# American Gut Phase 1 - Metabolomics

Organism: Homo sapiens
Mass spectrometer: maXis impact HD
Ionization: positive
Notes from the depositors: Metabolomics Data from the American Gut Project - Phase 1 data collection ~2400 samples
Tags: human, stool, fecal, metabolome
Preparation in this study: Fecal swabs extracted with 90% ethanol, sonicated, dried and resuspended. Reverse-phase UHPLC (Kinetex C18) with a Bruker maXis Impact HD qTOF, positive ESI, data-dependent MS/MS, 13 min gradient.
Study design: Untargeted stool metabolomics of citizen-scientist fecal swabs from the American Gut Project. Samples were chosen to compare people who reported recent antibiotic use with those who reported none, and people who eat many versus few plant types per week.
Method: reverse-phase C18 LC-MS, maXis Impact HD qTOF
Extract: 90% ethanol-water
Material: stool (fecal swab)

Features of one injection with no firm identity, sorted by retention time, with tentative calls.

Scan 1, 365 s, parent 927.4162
'927.4175': 100 = precursor; '925.5614': 10; '925.4332': 19; '924.4604': 10; '924.0617': 5; '870.3888': 4; '869.4042': 6; '868.4180': 9; '867.3970': 26 = C41H64NaO18+ (C2H4O2 lost); '865.4211': 8 = C42H66NaO17+ (CH2O3 lost); '808.3636': 7; '807.3795': 9; '786.4078': 4; '747.4335': 5 = C41H63O12+ (C2H5NaO8 lost); '747.3822': 10 = C36H59O16+ (C7H9NaO4 lost); '688.3289': 6; '687.3513': 6 = C32H56NaO14+; '627.3152': 11; '567.2950': 7; '421.2764': 5 = C21H41O8+; '305.2325': 11 = C16H33O5+; '227.1888': 6; '184.1248': 7 = C14H16+•; '179.2072': 4; '175.0934': 6; '145.1016': 5 = C11H13+; '133.0856': 7 = C6H13O3+; '129.0715': 5
Annotation: Ion formula probably C43H68NaO20+. This scan alone may not settle the call.

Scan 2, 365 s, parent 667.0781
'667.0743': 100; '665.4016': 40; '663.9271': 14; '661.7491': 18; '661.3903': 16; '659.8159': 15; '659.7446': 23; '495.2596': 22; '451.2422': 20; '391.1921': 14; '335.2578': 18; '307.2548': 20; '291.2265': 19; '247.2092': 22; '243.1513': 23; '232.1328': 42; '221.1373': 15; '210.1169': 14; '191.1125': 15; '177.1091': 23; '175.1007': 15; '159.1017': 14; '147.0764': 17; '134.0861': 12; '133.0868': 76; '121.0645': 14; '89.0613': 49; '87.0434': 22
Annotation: Small ions: 159.1017 C8H15O3+, 87.0434 C4H7O2+.

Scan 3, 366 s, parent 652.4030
'650.7510': 38; '650.4126': 17; '649.4294': 24; '646.7166': 17; '645.4019': 24; '495.2550': 20 = C26H39O9+ (C9H19NO lost); '451.2307': 26 = C24H35O8+; '407.2091': 20; '330.7372': 15; '311.2029': 23; '291.2318': 33 = C19H31O2+; '265.1668': 23 = C15H23NO3+•; '254.1411': 28; '247.2032': 37; '232.1274': 15; '227.2070': 23; '221.1382': 29; '210.1139': 21; '203.1152': 16; '188.1000': 16; '177.1119': 78; '144.0756': 24; '133.0850': 82; '121.0642': 26 = C8H9O+; '89.0593': 100; '87.0437': 31 = C4H7O2+; '85.1013': 50 = C6H13+; '80.0549': 21
Annotation: Ion formula probably C35H58NO10+. This spectrum alone may not be enough to confirm it.

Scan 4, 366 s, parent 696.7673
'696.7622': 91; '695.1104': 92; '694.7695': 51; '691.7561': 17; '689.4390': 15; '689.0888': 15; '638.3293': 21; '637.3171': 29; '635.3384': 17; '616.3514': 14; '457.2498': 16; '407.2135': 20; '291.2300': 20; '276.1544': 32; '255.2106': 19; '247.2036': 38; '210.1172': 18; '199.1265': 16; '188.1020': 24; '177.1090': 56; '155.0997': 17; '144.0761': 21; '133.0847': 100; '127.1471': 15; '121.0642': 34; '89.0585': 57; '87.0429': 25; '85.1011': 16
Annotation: Small ions: 144.0761 C5H10N3O2+, 127.1471 C9H19+, 85.1011 C6H13+.

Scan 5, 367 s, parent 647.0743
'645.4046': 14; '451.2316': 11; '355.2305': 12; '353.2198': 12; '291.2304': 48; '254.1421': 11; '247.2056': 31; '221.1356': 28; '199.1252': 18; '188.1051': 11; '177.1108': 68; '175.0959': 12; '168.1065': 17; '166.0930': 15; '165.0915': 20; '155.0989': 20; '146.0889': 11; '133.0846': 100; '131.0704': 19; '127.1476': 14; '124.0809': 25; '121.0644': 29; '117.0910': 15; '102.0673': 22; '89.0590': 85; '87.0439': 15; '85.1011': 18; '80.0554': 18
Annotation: Small ions: 165.0915 C10H13O2+, 131.0704 C6H11O3+, 127.1476 C9H19+, 117.0910 C6H13O2+, 89.0590 C4H9O2+, 87.0439 C4H7O2+, 85.1011 C6H13+. Commonly read as 89.0590 (polyethylene glycol unit), though other structures fit.

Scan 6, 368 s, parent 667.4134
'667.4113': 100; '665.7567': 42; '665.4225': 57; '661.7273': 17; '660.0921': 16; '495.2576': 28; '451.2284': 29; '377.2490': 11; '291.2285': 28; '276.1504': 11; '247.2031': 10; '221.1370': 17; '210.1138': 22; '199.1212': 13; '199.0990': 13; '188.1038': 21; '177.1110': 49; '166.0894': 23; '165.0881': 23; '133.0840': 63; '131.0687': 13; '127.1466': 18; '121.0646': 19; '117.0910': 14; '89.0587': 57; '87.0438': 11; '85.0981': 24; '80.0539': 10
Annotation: Small ions: 117.0910 C6H13O2+, 89.0587 C4H9O2+, 87.0438 C4H7O2+. Commonly read as 89.0587 (polyethylene glycol unit), though other structures fit.

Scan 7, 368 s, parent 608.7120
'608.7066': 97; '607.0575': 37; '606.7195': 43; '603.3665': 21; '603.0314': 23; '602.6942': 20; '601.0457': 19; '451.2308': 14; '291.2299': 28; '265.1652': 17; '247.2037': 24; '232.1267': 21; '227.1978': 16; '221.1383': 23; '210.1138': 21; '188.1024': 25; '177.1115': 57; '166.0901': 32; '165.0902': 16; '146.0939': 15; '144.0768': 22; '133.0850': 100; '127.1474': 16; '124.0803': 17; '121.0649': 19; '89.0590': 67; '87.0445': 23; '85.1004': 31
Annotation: Small ions: 127.1474 C9H19+, 121.0649 C8H9O+, 89.0590 C4H9O2+, 87.0445 C4H7O2+, 85.1004 C6H13+. Commonly read as 89.0590 (polyethylene glycol unit), though other structures fit.

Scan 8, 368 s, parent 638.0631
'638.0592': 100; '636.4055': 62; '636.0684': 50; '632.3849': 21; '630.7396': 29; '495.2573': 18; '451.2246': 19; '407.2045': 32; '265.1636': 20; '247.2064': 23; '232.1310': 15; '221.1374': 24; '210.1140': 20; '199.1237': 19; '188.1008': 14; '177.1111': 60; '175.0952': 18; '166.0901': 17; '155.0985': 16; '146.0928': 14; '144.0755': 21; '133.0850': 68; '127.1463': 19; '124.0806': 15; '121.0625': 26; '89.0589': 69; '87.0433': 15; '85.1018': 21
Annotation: Small ions: 144.0755 C5H10N3O2+, 89.0589 C4H9O2+, 87.0433 C4H7O2+, 85.1018 C6H13+. Commonly read as 89.0589 (polyethylene glycol unit), though other structures fit.

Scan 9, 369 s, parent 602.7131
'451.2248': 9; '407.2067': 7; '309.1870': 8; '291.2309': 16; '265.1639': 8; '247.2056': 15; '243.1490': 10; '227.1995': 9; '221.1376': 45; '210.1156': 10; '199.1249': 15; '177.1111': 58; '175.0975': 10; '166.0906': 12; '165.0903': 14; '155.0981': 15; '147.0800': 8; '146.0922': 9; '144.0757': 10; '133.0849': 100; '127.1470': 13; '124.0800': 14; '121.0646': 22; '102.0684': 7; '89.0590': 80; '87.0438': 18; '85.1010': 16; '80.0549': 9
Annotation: Small ions: 144.0757 C5H10N3O2+, 127.1470 C9H19+, 89.0590 C4H9O2+, 87.0438 C4H7O2+, 85.1010 C6H13+. Commonly read as 89.0590 (polyethylene glycol unit), though other structures fit.

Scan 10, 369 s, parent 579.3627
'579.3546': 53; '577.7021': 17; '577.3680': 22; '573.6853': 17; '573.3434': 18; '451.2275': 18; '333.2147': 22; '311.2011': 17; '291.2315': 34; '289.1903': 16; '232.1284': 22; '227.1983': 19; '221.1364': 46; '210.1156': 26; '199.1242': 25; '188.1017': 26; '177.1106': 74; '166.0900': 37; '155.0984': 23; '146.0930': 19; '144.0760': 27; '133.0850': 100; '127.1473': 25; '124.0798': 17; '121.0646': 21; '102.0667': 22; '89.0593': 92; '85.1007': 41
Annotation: Small ions: 144.0760 C5H10N3O2+, 127.1473 C9H19+, 89.0593 C4H9O2+, 85.1007 C6H13+. Commonly read as 89.0593 (polyethylene glycol unit), though other structures fit.

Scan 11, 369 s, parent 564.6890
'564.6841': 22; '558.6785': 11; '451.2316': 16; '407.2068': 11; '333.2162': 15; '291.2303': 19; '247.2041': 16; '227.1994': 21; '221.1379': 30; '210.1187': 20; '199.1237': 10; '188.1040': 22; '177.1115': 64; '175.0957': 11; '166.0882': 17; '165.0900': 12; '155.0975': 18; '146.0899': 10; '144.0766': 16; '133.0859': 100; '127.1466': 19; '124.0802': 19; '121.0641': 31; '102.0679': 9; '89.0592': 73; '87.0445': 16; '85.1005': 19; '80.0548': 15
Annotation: Small ions: 133.0859 C6H13O3+, 89.0592 C4H9O2+, 87.0445 C4H7O2+, 85.1005 C6H13+. Commonly read as 133.0859 (polyethylene glycol unit), 89.0592 (polyethylene glycol unit), though other structures fit.

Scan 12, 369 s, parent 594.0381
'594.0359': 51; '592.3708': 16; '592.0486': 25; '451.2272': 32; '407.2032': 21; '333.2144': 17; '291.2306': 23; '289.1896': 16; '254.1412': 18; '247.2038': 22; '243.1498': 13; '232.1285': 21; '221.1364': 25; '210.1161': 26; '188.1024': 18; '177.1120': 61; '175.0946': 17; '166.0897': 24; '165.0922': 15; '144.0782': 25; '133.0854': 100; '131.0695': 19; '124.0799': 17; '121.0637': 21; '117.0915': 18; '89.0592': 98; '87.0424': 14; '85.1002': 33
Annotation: Small ions: 117.0915 C6H13O2+, 89.0592 C4H9O2+, 85.1002 C6H13+. Commonly read as 89.0592 (polyethylene glycol unit), though other structures fit.

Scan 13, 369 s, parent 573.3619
'570.3251': 16; '495.2541': 13; '451.2273': 16; '407.2032': 12; '311.2016': 16 = C21H27O2+; '291.2307': 22 = C19H31O2+; '247.2036': 18 = C17H27O+; '227.1986': 11; '221.1365': 35 = C10H21O5+; '199.1254': 15; '188.1022': 12; '177.1116': 88; '168.1078': 14; '166.0890': 12; '165.0905': 25 = C10H13O2+; '155.0977': 26; '146.0945': 21; '144.0775': 11; '133.0846': 100; '131.0675': 11; '127.1478': 13 = C9H19+; '124.0816': 17; '121.0639': 26 = C8H9O+; '102.0664': 18; '89.0602': 88 = C4H9O2+; '87.0428': 17; '85.1004': 35 = C6H13+; '80.0544': 11
Annotation: Likely formula C30H52O10 ([M+H]+, ion C30H53O10+).

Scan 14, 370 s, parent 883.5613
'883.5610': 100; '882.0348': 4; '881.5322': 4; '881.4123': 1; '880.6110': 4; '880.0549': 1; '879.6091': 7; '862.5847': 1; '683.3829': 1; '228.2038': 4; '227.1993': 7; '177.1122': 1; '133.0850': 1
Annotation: [M+Na]+ of C42H84O17; a weak lead is CCCCCCCCCCCC(=O)OCCOCCOCCOCCOCCOCCOCCOCCOCCOCCOCCOCCOCCOCCOCCO or something close to it.

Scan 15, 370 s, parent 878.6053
'878.6065': 53 = precursor; '877.0756': 4; '861.5731': 4; '683.3892': 2; '228.2032': 15; '227.1995': 100 = C14H27O2+; '177.1104': 4; '133.0852': 9 = C6H13O3+; '89.0591': 7 = C4H9O2+
Annotation: [M+NH4]+ of C42H84O17; probably CCCCCCCCCCCC(=O)OCCOCCOCCOCCOCCOCCOCCOCCOCCOCCOCCOCCOCCOCCOCCO or a near isomer. Class: Fatty Acyls.
Ranked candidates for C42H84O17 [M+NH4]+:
0.76 CCCCCCCCCCCC(=O)OCCOCCOCCOCCOCCOCCOCCOCCOCCOCCOCCOCCOCCOCCOCCO
0.24 something else

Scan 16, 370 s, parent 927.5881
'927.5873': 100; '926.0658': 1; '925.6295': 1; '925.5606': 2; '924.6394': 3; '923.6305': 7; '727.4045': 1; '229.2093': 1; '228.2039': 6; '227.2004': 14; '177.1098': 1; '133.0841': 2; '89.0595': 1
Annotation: Ion formula probably C44H88NaO18+. This scan alone may not settle the call.

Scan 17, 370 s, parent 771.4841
'769.4855': 28; '768.9849': 35; '760.9741': 3; '760.4737': 3; '451.2289': 3; '441.2681': 2; '397.2449': 3; '359.2811': 3; '309.1906': 3; '291.2292': 5 = C17H32NaO2+; '265.1667': 3; '247.2050': 5 = C17H27O+; '243.1535': 3; '228.2035': 14; '227.1997': 100 = C14H27O2+; '221.1368': 6 = C10H21O5+; '177.1112': 13; '175.0961': 3; '144.0775': 2; '133.0846': 20; '131.0694': 2; '89.0596': 16 = C4H9O2+; '87.0442': 3; '85.1002': 2
Annotation: Ion formula probably C39H72NaO13+. This scan alone may not settle the call.
Ranked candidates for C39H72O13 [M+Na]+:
0.30 CCCCCCCCCc1ccc(OCCOCCOCCOCCOCCOCCOCCOCCOCCOCCOCCOCCO)cc1
0.05 CCCCCCC(C)(C)c1ccc(OCCOCCOCCOCCOCCOCCOCCOCCOCCOCCOCCOCCO)cc1
0.65 something else

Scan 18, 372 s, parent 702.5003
'702.5006': 51 = precursor; '686.4778': 3; '685.4739': 8 = C34H69O13+ (NH3 lost); '228.2031': 15; '227.1999': 100 = C14H27O2+; '177.1116': 3; '133.0855': 8 = C6H13O3+; '89.0588': 7 = C4H9O2+
Annotation: [M+NH4]+ of C34H68O13; probably CCCCCCCCCCCC(=O)OCCOCCOCCOCCOCCOCCOCCOCCOCCOCCOCCO or a near isomer. Class: Fatty Acyls.
Ranked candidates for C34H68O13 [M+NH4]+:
0.76 CCCCCCCCCCCC(=O)OCCOCCOCCOCCOCCOCCOCCOCCOCCOCCOCCO
0.24 something else

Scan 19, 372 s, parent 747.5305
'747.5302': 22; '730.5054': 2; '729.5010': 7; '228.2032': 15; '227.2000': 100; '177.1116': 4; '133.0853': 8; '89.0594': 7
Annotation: [M+NH4]+ of C36H72O14; a weak lead is CCCCCCCCCCCC(=O)OCCOCCOCCOCCOCCOCCOCCOCCOCCOCCOCCOCCO or something close to it. Class: Fatty Acyls. What was isolated is the M+1 isotope of that ion.
